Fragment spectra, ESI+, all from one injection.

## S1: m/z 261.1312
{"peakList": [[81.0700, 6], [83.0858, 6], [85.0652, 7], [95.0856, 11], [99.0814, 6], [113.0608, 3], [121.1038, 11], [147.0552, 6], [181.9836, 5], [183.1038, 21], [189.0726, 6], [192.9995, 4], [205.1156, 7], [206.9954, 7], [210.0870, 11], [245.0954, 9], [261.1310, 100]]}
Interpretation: By mass alone: 99.0814 C6H11O+, 95.0856 C7H11+, 85.0652 C5H9O+, 83.0858 C6H11+, 81.0700 C6H9+. RT = 539 s

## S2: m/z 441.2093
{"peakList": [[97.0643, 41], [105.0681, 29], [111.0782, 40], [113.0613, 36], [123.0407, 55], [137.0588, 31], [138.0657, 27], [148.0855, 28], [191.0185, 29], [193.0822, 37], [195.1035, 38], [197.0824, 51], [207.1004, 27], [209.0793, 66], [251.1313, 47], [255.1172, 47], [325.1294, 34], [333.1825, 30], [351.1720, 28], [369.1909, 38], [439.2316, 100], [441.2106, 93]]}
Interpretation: By mass alone: 138.0657 C6H8N3O+. RT = 540 s

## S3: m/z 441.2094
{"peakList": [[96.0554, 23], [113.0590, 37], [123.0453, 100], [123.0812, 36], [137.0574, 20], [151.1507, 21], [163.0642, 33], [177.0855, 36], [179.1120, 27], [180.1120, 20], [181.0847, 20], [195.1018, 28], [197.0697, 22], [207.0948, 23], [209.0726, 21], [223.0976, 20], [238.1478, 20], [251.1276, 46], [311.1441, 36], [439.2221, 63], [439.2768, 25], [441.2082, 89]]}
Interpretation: By mass alone: 123.0812 C8H11O+, 123.0453 C7H7O2+, 96.0554 C4H6N3+. RT = 542 s

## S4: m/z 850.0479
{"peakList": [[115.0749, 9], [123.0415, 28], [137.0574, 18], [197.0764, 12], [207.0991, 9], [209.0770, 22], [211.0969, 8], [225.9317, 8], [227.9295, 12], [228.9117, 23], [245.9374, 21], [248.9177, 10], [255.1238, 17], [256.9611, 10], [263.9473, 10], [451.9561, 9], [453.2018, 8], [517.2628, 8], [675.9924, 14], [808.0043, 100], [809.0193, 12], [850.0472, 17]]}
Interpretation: Precursor loses C3H6 to 808.0043. RT = 542 s

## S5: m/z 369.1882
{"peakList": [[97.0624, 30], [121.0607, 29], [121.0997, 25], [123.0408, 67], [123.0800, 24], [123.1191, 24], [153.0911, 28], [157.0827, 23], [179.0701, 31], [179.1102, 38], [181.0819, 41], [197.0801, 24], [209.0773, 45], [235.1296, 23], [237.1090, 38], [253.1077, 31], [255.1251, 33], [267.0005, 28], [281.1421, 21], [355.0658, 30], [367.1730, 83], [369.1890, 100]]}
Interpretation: Unassigned. RT = 543 s

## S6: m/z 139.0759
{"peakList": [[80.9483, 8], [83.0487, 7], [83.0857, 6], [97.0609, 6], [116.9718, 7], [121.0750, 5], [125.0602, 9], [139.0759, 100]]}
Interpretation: C8H11O2+; most likely C8H10O2 as [M+H]+. No structure assigned. RT = 543 s

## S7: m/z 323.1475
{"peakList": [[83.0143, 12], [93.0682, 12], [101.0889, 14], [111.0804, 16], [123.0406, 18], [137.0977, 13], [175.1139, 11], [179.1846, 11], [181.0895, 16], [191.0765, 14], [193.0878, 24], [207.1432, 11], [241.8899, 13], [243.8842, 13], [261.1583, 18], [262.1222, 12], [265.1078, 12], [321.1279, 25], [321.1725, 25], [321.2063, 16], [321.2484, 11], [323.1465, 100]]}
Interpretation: Ion formula probably C16H20N4NaO2+. A better scan would help confirm this. RT = 544 s

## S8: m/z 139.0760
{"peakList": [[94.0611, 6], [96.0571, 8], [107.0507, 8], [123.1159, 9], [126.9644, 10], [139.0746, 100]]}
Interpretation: Ion formula probably C8H11O2+. RT = 547 s

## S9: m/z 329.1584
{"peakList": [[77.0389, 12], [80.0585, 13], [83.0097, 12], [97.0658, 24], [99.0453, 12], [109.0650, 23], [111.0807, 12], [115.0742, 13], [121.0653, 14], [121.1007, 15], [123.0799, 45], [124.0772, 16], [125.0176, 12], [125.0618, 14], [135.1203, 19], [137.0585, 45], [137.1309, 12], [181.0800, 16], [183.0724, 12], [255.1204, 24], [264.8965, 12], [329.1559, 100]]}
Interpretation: Ion formula probably C14H26NaO7+. This ion alone may not settle the call. RT = 547 s

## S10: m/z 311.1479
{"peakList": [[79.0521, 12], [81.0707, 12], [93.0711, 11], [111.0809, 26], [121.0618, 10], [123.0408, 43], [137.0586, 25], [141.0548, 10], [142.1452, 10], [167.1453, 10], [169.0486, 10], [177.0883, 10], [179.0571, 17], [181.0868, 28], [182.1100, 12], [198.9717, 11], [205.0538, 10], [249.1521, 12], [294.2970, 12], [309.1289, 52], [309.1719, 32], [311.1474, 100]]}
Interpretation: Ion formula probably C14H24NaO6+. A better scan would help confirm this. RT = 548 s

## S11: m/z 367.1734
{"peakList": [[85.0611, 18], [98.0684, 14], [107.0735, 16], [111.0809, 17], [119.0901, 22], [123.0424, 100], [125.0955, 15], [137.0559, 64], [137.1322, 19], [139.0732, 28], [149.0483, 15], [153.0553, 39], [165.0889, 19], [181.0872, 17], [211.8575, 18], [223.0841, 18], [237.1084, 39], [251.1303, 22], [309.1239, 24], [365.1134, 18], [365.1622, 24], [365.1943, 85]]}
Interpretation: Ion formula probably C19H23N6S+. A better scan would help confirm this. RT = 548 s

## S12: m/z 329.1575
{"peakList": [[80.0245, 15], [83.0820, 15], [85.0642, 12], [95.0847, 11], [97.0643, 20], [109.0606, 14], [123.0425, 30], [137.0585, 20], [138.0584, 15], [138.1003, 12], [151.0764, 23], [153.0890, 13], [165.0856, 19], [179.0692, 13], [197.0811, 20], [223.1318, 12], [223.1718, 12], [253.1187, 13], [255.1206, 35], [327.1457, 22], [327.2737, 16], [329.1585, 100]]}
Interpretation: Ion formula probably C14H26NaO7+. This ion alone may not settle the call. RT = 548 s

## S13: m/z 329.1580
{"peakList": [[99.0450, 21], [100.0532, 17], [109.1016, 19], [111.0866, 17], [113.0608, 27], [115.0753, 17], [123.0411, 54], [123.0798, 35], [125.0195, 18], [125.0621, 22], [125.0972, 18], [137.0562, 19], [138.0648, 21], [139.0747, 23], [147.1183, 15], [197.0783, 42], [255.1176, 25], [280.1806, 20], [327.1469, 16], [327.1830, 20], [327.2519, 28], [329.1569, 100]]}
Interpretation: Ion formula probably C14H26NaO7+. This ion alone may not settle the call. Confidence 0.78. RT = 549 s.
Peak formulas, by exact mass: 99.0450 C5H7O2+; 109.1016 C8H13+; 113.0608 C6H9O2+; 115.0753 C6H11O2+; 123.0411 C5H8NaO2+; 123.0798 C8H11O+; 125.0972 C8H13O+; 139.0747 C8H11O2+; 197.0783 C8H14NaO4+; 329.1569 C14H26NaO7+ (precursor)

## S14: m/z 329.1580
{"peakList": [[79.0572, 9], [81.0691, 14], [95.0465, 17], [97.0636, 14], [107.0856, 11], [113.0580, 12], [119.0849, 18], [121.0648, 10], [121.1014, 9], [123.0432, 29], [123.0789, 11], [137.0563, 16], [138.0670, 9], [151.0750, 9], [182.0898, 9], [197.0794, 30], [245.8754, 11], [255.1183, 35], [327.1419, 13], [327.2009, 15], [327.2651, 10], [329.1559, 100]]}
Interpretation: Ion formula probably C14H26NaO7+. This ion alone may not settle the call. RT = 550 s

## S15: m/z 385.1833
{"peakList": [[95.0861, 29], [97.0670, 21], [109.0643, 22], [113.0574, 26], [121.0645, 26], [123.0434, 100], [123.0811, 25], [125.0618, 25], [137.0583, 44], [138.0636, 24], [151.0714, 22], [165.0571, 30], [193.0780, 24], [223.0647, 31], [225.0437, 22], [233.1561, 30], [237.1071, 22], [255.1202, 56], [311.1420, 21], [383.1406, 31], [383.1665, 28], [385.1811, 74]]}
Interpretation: Reads as siloxane background ion. A better scan would help confirm this. Confidence 0.93. RT = 552 s

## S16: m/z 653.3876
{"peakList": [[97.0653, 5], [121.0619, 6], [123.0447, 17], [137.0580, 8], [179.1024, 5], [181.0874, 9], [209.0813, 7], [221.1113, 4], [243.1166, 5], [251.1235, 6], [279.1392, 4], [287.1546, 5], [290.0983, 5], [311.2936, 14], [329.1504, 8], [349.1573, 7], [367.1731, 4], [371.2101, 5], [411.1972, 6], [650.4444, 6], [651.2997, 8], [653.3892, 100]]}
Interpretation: By mass alone: 123.0447 C7H7O2+, 97.0653 C6H9O+. RT = 552 s

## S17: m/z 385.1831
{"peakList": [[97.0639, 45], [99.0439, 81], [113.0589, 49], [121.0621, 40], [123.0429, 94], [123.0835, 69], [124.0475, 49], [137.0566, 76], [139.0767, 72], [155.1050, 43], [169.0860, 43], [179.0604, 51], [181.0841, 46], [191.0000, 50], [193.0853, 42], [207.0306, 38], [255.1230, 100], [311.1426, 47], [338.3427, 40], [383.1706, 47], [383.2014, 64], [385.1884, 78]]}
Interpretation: Reads as siloxane background ion. A better scan would help confirm this. Confidence 0.93. RT = 554 s

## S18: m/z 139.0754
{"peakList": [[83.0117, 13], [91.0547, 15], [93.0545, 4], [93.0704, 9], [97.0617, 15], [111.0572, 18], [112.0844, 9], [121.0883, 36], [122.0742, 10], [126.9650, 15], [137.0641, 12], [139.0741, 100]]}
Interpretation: Precursor loses CH2O2 to 93.0704, C4H8 to 83.0117. By mass alone: 93.0704 C7H9+, 91.0547 C7H7+. Commonly read as 91.0547 (benzyl or tropylium), though other structures fit. RT = 555 s

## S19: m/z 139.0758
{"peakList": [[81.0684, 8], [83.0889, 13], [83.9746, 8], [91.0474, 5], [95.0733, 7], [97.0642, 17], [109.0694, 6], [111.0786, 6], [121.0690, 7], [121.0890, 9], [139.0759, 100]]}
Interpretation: Ion formula probably C8H11O2+. RT = 556 s

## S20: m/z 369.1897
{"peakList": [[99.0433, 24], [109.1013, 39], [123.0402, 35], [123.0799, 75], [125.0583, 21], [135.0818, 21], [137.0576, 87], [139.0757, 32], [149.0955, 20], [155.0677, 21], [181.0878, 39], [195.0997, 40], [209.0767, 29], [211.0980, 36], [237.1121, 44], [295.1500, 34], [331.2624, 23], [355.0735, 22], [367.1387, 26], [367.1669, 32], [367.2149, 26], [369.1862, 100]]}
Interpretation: By mass alone: 109.1013 C8H13+. RT = 556 s

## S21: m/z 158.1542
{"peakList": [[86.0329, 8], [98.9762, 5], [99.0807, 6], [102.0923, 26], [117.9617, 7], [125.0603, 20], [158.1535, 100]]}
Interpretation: C9H20NO+; most likely C9H19NO as [M+H]+. No structure assigned. RT = 556 s

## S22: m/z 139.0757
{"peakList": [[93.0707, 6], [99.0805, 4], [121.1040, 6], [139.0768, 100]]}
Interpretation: C8H11O2+; most likely C8H10O2 as [M+H]+. No structure assigned. Confidence 0.79. RT = 557 s.
Ranked candidates for C8H10O2 [M+H]+: 4-oxatricyclo[4.2.1.03,7]nonan-5-one, O=C1OC2CC3CC1C2C3, p=0.26; 4-oxatricyclo[4.3.0.03,7]nonan-5-one, O=C1OC2CC3CCC2C13, p=0.03; none of these, p=0.71
Peak formulas, by exact mass: 93.0707 C7H9+ (loss of CH2O2); 139.0768 C8H11O2+ (precursor)

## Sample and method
Species: Eggerthella lenta
MS platform: maXis
Preparation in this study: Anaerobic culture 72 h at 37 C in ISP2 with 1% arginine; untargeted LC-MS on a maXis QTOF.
Strain: AB12n2
Method: maXis
Time: 72 h
Setting: anaerobic, 37 C
Medium: ISP2 with 1% arginine
Dataset: UCSF E lenta cultures of 30 isolates
